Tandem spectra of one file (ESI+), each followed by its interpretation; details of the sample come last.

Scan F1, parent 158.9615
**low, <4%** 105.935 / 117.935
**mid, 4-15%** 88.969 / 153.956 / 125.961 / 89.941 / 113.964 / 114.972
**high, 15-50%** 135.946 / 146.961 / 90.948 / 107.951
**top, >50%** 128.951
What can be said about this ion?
Likely inorganic or metal-containing ion. Retention time: 2.3 min.

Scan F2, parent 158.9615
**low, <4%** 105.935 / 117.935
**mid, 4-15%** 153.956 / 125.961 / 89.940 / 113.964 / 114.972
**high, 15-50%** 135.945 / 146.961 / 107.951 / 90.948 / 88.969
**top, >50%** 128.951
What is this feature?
Likely inorganic or metal-containing ion. Retention time: 1.0 min.

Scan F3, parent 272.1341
**low, <4%** 103.040 / 115.040 / 117.055 / 109.029
**mid, 4-15%** 255.107 / 99.045 [C5H7O2+]
**high, 15-50%** 97.029 [C5H5O2+] / 127.039 [C6H7O3+] / 75.045 [C3H7O2+]
**top, >50%** 93.055 [C3H9O3+] / 85.029 [C4H5O2+] / 91.040 [C3H7O3+] / 145.050 [C6H9O4+] / 163.060 [C6H11O5+]
Annotation?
Tentatively 2-(alpha-galactosyl)glycerol, OCC(CO)OC1OC(CO)C(O)C(O)C1O or a related isomer (C9H18O8, [M+NH4]+). Class: Glycerolipids. Retention time: 0.6 min.
Chance of each structure for C9H18O8 [M+NH4]+: 2-(alpha-galactosyl)glycerol, OCC(CO)OC1OC(CO)C(O)C(O)C1O: 0.61 | OCC(O)COC1OC(CO)C(O)C(O)C1O: 0.19 | something else: 0.20

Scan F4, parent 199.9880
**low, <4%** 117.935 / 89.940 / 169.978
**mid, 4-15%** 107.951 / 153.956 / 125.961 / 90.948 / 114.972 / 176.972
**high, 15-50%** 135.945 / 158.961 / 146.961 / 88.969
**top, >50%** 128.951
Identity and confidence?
Likely inorganic or metal-containing ion. Retention time: 3.4 min.

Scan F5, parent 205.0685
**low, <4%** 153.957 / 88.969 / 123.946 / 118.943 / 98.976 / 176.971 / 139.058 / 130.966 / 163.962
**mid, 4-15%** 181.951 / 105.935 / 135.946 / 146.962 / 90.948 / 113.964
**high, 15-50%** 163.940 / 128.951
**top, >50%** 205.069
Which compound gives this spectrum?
Likely inorganic or metal-containing ion. Retention time: 0.6 min.

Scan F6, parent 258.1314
**low, <4%** 112.051
**high, 15-50%** 258.131 [C10H21NNaO5+ (precursor)] / 155.068 [C6H12NaO3+]
**top, >50%** 171.063 [C6H12NaO4+ loss of C4H9NO]
Identity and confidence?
Tentative composition C10H21NNaO5+. Another ion of the same compound would help confirm this. Retention time: 0.6 min.

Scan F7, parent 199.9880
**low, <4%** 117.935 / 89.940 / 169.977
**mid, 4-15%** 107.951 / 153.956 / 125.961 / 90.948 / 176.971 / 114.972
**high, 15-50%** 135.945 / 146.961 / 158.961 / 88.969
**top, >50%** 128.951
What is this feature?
Likely inorganic or metal-containing ion. Retention time: 2.8 min.

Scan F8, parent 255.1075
**low, <4%** 109.029 / 81.034
**mid, 4-15%** 99.045 [C5H7O2+] / 115.040 [C5H7O3+] / 213.923
**high, 15-50%** 145.050 [C6H9O4+] / 127.039 [C6H7O3+] / 75.045 [C3H7O2+] / 163.060 [C6H11O5+ loss of C3H8O3]
**top, >50%** 85.029 [C4H5O2+] / 91.040 [C3H7O3+] / 93.055 [C3H9O3+] / 97.029 [C5H5O2+]
Best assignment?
Tentatively OCC(O)COC1OC(CO)C(O)C(O)C1O or a related isomer (C9H18O8, [M+H]+). Retention time: 0.6 min.
Chance of each structure for C9H18O8 [M+H]+: OCC(O)COC1OC(CO)C(O)C(O)C1O: 0.52 | 2-(alpha-galactosyl)glycerol, OCC(CO)OC1OC(CO)C(O)C(O)C1O: 0.23 | OCC(O)COC1(O)COC(C(O)CO)C1O: 0.03 | something else: 0.22

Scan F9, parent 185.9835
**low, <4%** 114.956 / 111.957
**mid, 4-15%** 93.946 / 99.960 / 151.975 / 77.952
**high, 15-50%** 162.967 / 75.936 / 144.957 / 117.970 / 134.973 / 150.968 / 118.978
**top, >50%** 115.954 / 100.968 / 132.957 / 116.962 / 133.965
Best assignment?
Likely inorganic or metal-containing ion. Retention time: 0.5 min.

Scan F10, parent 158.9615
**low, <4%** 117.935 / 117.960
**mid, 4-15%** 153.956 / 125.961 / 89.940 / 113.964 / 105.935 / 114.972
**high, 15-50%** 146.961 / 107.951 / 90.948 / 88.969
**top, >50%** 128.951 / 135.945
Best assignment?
Likely inorganic or metal-containing ion. Retention time: 2.9 min.

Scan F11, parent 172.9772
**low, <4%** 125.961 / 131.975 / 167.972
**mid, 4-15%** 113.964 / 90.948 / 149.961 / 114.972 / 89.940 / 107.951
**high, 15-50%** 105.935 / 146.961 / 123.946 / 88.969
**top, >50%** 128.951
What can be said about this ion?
Likely inorganic or metal-containing ion. Retention time: 0.7 min.

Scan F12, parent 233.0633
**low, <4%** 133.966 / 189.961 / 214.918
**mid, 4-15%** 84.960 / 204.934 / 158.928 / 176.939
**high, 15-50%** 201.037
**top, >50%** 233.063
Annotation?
Tentative composition C7H14NaO7+. Retention time: 0.6 min.

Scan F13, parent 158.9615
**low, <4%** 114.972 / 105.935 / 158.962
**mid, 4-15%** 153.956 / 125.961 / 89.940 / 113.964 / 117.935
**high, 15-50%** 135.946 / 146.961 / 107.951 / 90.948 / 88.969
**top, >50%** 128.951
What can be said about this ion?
Likely inorganic or metal-containing ion. Retention time: 0.6 min.

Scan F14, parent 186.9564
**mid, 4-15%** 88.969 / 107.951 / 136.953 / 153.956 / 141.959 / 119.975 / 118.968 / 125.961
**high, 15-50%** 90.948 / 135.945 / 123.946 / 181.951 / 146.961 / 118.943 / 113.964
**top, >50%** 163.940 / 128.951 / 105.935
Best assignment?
Likely inorganic or metal-containing ion. Retention time: 0.3 min.

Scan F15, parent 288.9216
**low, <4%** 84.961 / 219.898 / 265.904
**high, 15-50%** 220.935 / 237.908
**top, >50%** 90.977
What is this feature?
Likely inorganic or metal-containing ion. Retention time: 0.5 min.

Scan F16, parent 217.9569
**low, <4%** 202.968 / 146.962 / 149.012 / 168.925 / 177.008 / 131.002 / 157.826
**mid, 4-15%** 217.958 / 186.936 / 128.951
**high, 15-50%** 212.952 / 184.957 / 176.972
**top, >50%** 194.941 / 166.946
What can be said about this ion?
Likely inorganic or metal-containing ion. Retention time: 2.5 min.

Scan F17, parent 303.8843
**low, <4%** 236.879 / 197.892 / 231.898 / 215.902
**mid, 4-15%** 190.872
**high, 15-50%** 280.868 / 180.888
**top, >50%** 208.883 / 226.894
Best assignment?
Likely inorganic or metal-containing ion. Retention time: 0.8 min.

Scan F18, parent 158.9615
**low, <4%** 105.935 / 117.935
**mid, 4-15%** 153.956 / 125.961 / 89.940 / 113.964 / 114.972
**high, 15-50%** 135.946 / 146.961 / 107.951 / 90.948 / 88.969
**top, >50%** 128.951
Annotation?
Likely inorganic or metal-containing ion. Retention time: 2.0 min.

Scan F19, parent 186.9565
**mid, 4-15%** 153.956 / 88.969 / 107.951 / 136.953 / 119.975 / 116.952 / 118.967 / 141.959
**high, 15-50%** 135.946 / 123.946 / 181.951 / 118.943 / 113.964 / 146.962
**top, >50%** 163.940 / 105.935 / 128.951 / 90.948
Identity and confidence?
Likely inorganic or metal-containing ion. Retention time: 2.0 min.

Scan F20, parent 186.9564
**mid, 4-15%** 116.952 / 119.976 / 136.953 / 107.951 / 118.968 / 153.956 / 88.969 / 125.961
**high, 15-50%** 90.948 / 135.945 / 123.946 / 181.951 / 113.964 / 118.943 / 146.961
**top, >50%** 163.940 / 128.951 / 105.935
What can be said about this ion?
Likely inorganic or metal-containing ion. Retention time: 0.9 min.

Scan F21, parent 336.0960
**low, <4%** 177.131 / 123.896
**mid, 4-15%** 265.038 / 110.037 / 319.068 / 99.045 [C5H7O2+] / 85.029 [C4H5O2+] / 81.034 [C5H5O+] / 310.150 / 110.081
**high, 15-50%** 75.045 [C3H7O2+] / 127.039 [C6H7O3+] / 209.011 [C6H9O6S+] / 109.029 [C6H5O2+]
**top, >50%** 93.055 [C3H9O3+] / 191.001 [C6H7O5S+]
Best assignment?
Tentatively O=S(=O)(O)CC1OC(OCC(O)CO)C(O)C(O)C1O or a related isomer (C9H18O10S, [M+NH4]+). Class: Glycerolipids. Retention time: 0.7 min.
Chance of each structure for C9H18O10S [M+NH4]+: O=S(=O)(O)CC1OC(OCC(O)CO)C(O)C(O)C1O: 0.68 | O=S(=O)(O)CC1OC(OC(CO)CO)C(O)C(O)C1O: 0.09 | something else: 0.23

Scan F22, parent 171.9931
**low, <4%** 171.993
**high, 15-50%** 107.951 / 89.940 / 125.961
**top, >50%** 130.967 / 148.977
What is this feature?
Likely inorganic or metal-containing ion. Retention time: 0.3 min.

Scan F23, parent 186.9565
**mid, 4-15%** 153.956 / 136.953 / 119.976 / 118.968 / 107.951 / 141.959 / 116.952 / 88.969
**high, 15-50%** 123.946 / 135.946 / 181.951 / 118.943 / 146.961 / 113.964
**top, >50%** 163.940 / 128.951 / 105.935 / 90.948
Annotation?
Likely inorganic or metal-containing ion. Retention time: 2.3 min.

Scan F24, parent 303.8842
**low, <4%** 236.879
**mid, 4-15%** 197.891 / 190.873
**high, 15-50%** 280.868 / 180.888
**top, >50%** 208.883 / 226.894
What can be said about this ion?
Likely inorganic or metal-containing ion. Retention time: 0.4 min.

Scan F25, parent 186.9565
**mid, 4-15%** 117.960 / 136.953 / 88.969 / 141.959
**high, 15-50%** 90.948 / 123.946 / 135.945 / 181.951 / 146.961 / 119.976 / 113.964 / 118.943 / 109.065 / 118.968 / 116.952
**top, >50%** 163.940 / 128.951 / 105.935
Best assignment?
Likely inorganic or metal-containing ion. Retention time: 2.9 min.

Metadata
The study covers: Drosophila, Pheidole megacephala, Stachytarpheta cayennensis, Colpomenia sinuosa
Instrument: Q Exactive
Preparation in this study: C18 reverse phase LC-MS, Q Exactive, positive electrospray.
This injection: latitude and longitude as deposited: 21.59 N, 157.96 W; extract: methanol-water (7:3); method: C18 reverse phase, positive mode, Q Exactive
Study: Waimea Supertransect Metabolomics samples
